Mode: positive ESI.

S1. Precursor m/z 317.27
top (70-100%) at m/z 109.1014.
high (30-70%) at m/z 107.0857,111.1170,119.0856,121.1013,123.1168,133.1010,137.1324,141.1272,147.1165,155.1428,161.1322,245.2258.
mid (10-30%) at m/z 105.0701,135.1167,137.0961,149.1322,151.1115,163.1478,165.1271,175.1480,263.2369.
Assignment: Low-mass fragments fit 155.1428 C10H19O+, 141.1272 C9H17O+, 111.1170 C8H15+, 109.1014 C8H13+, 107.0857 C8H11+, 105.0701 C8H9+. No formula scored well. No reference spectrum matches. Observed at 5.1 min.

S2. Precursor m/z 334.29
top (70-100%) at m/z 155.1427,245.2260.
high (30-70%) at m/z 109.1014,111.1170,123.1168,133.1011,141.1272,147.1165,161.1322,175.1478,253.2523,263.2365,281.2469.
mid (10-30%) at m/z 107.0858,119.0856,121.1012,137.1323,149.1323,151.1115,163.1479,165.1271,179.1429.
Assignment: Low-mass fragments fit 133.1011 C10H13+, 123.1168 C9H15+, 119.0856 C9H11+, 111.1170 C8H15+, 109.1014 C8H13+, 107.0858 C8H11+. No formula scored well. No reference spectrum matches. Observed at 5.1 min.

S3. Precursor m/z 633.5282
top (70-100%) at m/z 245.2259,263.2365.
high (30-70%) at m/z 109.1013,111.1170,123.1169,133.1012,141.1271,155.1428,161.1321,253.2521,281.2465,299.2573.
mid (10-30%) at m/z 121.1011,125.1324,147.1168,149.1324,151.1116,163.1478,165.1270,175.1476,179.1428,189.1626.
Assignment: Low-mass fragments fit 163.1478 C12H19+, 161.1321 C12H17+, 155.1428 C10H19O+, 151.1116 C10H15O+, 149.1324 C11H17+, 147.1168 C11H15+, 141.1271 C9H17O+, 133.1012 C10H13+, 125.1324 C9H17+, 123.1169 C9H15+, 111.1170 C8H15+, 109.1013 C8H13+. No formula scored well. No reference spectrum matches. Observed at 5.1 min.

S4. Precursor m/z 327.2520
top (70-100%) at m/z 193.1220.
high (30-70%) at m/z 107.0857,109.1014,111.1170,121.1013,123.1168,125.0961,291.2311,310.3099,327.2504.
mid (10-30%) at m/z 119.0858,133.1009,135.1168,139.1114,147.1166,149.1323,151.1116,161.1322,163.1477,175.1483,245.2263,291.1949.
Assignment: Low-mass fragments fit 163.1477 C12H19+, 151.1116 C10H15O+, 149.1323 C11H17+, 139.1114 C9H15O+, 135.1168 C10H15+, 125.0961 C8H13O+, 123.1168 C9H15+, 119.0858 C9H11+, 111.1170 C8H15+, 109.1014 C8H13+, 107.0857 C8H11+. No formula scored well. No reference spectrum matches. Observed at 5.1 min.

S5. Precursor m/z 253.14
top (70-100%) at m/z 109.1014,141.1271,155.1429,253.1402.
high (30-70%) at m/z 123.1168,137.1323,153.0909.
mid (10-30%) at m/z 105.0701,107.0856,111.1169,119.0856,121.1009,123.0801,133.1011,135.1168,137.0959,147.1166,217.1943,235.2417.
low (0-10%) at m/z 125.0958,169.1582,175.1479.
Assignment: Low-mass fragments fit 155.1429 C10H19O+, 141.1271 C9H17O+, 137.1323 C10H17+, 125.0958 C8H13O+, 123.1168 C9H15+, 111.1169 C8H15+, 109.1014 C8H13+. No formula scored well. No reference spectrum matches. Observed at 5.1 min.

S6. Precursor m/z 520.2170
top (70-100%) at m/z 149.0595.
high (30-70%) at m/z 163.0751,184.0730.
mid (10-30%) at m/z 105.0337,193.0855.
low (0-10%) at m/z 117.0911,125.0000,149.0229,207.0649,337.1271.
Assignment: No formula scored well. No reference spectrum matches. Observed at 5.1 min.

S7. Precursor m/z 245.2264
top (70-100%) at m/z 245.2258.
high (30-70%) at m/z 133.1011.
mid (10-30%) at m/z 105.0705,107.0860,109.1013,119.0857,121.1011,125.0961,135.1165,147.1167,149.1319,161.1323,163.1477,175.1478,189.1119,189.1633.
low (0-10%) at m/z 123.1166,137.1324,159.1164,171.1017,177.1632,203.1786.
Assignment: Low-mass fragments fit 163.1477 C12H19+, 161.1323 C12H17+, 159.1164 C12H15+, 149.1319 C11H17+, 147.1167 C11H15+, 137.1324 C10H17+, 135.1165 C10H15+, 133.1011 C10H13+, 123.1166 C9H15+, 119.0857 C9H11+, 109.1013 C8H13+, 107.0860 C8H11+, 105.0705 C8H9+. No formula scored well. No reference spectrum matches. Observed at 5.1 min.

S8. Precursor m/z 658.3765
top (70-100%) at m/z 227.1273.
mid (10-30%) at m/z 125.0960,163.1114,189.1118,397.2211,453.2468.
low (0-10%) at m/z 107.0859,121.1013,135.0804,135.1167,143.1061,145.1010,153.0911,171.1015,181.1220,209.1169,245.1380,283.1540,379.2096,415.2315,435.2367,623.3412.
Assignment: Low-mass fragments fit 171.1015 C9H15O3+, 163.1114 C11H15O+, 135.1167 C10H15+, 125.0960 C8H13O+. No formula scored well. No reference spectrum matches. Observed at 5.1 min.

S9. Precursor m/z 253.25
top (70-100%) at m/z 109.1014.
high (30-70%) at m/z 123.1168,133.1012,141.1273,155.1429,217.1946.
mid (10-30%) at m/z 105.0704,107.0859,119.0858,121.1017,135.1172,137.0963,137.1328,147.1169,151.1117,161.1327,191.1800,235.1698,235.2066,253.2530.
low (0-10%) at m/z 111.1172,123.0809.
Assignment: No formula scored well. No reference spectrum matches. Observed at 5.1 min.

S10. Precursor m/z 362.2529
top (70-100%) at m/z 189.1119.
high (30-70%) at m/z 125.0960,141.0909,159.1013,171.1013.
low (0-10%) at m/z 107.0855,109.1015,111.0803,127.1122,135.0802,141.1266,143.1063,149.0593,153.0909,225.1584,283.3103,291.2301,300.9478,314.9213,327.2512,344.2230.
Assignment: Low-mass fragments fit 159.1013 C8H15O3+, 141.0909 C8H13O2+, 135.0802 C9H11O+, 125.0960 C8H13O+, 107.0855 C8H11+. No formula scored well. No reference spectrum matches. Observed at 5.1 min.

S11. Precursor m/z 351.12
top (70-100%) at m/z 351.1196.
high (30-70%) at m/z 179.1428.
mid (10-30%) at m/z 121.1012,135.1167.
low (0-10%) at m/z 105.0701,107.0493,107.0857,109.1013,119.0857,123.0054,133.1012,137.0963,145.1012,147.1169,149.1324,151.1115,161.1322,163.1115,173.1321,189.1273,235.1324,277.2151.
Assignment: Low-mass fragments fit 173.1321 C13H17+, 163.1115 C11H15O+, 161.1322 C12H17+, 151.1115 C10H15O+, 149.1324 C11H17+, 147.1169 C11H15+, 145.1012 C11H13+, 137.0963 C9H13O+, 135.1167 C10H15+, 133.1012 C10H13+, 119.0857 C9H11+, 109.1013 C8H13+, 107.0857 C8H11+, 107.0493 C7H7O+, 105.0701 C8H9+. No formula scored well. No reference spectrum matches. Observed at 5.1 min.

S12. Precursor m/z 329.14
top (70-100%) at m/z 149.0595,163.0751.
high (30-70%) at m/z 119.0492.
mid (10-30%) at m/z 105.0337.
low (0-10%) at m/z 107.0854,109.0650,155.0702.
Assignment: No formula scored well. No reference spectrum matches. Observed at 5.1 min.

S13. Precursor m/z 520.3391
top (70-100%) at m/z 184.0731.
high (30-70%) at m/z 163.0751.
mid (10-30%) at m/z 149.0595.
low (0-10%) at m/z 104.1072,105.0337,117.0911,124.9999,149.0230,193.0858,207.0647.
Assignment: No formula scored well. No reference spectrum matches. Observed at 5.1 min.

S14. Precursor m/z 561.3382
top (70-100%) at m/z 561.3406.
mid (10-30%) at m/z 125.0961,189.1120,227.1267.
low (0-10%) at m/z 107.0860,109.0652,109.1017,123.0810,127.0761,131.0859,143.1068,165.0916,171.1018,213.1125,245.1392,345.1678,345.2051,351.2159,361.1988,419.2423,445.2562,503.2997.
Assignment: Low-mass fragments fit 171.1018 C9H15O3+, 165.0916 C10H13O2+, 143.1068 C8H15O2+, 131.0859 C10H11+, 125.0961 C8H13O+, 123.0810 C8H11O+, 109.1017 C8H13+, 109.0652 C7H9O+, 107.0860 C8H11+. No formula scored well. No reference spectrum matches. Observed at 5.1 min.

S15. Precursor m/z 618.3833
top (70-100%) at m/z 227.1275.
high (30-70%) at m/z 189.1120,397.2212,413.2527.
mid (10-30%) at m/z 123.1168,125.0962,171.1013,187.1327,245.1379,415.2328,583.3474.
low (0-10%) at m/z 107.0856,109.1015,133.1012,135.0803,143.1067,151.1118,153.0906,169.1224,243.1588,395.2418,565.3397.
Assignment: Low-mass fragments fit 171.1013 C9H15O3+, 133.1012 C10H13+, 125.0962 C8H13O+, 123.1168 C9H15+. No formula scored well. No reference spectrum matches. Observed at 5.1 min.

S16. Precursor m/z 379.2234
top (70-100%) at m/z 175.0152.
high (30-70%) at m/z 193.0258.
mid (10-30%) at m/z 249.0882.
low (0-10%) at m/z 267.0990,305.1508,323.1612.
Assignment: No formula scored well. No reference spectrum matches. Observed at 5.1 min.

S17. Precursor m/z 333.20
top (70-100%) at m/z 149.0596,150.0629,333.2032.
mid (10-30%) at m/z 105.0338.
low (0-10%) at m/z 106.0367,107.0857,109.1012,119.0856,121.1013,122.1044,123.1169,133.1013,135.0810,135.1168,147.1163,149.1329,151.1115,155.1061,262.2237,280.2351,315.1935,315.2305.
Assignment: Low-mass fragments fit 109.1012 C8H13+, 107.0857 C8H11+. No formula scored well. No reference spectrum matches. Observed at 5.2 min.

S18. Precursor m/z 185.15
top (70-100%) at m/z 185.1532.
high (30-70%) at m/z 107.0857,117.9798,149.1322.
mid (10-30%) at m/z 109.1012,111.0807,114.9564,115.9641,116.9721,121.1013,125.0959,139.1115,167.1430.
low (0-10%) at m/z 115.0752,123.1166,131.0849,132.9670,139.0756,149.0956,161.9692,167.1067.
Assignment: Low-mass fragments fit 139.1115 C9H15O+. No formula scored well. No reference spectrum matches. Observed at 5.2 min.

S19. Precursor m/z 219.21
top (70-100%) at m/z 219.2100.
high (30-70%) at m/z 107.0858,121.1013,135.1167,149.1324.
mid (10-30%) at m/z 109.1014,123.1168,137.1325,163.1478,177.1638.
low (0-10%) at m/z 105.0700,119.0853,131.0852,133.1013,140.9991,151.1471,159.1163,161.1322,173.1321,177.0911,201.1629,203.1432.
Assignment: Low-mass fragments fit 163.1478 C12H19+, 149.1324 C11H17+, 137.1325 C10H17+, 135.1167 C10H15+, 123.1168 C9H15+, 119.0853 C9H11+, 109.1014 C8H13+, 107.0858 C8H11+, 105.0700 C8H9+. No formula scored well. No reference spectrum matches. Observed at 5.2 min.

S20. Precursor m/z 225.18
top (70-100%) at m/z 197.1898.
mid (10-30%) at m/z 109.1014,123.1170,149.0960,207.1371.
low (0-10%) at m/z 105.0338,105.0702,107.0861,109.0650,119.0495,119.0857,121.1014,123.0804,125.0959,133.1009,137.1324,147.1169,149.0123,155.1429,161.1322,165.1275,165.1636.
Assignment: No formula scored well. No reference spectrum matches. Observed at 5.2 min.

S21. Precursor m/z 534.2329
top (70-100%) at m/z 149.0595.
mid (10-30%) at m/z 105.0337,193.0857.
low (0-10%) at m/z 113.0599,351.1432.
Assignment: No formula scored well. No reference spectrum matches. Observed at 5.2 min.

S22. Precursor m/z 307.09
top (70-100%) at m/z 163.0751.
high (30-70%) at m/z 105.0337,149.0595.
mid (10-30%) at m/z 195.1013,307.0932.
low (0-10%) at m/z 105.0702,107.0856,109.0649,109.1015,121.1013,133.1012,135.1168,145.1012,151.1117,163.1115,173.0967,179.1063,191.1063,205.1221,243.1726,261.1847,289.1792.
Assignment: No formula scored well. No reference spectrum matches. Observed at 5.2 min.

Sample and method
The study covers: Homo sapiens, Felis catus
Acquired on: qExactive
Preparation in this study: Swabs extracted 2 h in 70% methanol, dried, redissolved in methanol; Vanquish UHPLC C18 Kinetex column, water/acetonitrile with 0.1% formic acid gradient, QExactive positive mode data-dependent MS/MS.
Extract: 70% methanol swab extract
Method: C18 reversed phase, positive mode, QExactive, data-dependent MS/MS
Study: Fermentation Festival Samples GNPS
